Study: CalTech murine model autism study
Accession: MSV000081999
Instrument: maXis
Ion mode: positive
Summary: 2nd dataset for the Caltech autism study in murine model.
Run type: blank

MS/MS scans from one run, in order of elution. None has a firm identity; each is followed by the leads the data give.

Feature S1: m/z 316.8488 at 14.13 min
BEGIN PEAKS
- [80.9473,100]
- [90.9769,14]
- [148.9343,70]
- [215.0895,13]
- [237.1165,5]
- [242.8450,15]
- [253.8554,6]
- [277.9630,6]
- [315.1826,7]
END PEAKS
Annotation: Likely inorganic or metal-containing ion. Estimated probability 0.80.

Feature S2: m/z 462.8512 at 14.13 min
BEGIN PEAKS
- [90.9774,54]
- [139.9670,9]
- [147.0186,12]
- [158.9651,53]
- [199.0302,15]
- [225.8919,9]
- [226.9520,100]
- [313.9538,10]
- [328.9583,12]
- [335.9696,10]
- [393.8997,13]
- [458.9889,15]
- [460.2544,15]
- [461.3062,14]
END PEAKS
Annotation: Likely inorganic or metal-containing ion. This scan alone may not settle the call. Estimated probability 0.77.

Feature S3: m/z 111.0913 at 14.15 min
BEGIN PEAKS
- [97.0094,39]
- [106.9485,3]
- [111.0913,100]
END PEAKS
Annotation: Ion formula probably C6H11N2+. This scan alone may not settle the call.

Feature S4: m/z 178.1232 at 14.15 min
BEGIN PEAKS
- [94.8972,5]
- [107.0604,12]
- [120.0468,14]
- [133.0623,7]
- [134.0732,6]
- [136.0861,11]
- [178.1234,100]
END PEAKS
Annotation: Ion formula probably C11H16NO+. This scan alone may not settle the call.

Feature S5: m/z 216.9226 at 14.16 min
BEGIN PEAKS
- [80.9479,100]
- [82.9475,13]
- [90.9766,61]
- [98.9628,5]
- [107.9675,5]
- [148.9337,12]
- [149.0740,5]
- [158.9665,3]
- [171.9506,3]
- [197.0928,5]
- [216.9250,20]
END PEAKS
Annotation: Likely salt cluster ion: C2H2O4ClNa4+. Estimated probability 0.97.

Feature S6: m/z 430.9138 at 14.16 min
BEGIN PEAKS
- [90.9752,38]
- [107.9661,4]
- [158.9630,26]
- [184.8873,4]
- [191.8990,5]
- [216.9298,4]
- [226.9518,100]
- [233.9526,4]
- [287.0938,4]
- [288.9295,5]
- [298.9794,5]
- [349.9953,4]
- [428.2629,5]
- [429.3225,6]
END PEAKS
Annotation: Likely inorganic or metal-containing ion. Estimated probability 0.80.

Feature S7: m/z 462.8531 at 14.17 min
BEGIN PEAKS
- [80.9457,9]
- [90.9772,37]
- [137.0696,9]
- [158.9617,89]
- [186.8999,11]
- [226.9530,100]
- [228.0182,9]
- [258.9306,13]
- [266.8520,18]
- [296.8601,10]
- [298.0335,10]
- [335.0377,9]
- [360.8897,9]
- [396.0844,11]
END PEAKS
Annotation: Likely inorganic or metal-containing ion. This scan alone may not settle the call. Estimated probability 0.78.

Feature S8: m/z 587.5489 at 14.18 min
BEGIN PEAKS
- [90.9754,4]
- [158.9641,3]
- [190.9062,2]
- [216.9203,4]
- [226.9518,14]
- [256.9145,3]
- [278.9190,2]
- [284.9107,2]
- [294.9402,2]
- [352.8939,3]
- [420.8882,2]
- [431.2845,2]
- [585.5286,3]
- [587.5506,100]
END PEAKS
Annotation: Composition C36H72N2NaO2+; not identified further. Another ion of the same compound would help confirm this.

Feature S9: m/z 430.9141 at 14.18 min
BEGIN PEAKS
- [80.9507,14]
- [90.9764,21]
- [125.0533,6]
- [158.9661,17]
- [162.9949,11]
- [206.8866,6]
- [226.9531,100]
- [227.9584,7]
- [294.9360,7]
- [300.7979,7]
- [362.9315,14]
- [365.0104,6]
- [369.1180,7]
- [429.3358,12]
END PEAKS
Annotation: Likely inorganic or metal-containing ion. This scan alone may not settle the call. Estimated probability 0.76.

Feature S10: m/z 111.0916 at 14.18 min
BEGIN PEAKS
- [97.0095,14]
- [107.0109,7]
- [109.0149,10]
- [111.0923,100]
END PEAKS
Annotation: Ion formula probably C6H11N2+.

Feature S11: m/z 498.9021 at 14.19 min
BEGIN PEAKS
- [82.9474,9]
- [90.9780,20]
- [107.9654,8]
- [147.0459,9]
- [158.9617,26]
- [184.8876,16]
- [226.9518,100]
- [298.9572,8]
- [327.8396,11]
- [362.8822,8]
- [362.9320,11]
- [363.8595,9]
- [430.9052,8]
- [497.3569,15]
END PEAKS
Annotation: Likely inorganic or metal-containing ion. This scan alone may not settle the call. Estimated probability 0.58.

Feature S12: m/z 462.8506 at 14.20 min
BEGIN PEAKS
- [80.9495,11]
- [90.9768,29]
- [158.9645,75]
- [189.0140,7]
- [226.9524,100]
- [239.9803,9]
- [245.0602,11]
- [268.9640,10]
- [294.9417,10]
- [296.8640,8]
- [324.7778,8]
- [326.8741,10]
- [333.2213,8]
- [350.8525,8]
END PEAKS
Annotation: Likely inorganic or metal-containing ion. Estimated probability 0.80.

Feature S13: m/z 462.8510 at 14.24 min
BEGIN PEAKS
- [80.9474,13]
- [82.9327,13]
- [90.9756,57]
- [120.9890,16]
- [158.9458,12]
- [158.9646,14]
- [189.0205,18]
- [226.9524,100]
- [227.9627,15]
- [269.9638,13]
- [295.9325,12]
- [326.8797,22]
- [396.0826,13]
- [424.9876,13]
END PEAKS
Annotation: Likely inorganic or metal-containing ion. This scan alone may not settle the call. Estimated probability 0.78.

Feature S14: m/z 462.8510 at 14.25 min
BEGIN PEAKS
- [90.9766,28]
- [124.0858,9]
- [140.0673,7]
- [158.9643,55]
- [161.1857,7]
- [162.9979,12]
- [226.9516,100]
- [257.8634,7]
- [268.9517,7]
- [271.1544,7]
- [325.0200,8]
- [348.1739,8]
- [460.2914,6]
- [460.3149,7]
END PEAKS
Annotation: Likely inorganic or metal-containing ion. Estimated probability 0.80.

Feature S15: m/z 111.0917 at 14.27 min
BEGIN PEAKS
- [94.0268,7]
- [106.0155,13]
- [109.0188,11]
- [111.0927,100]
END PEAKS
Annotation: Ion formula probably C6H11N2+.
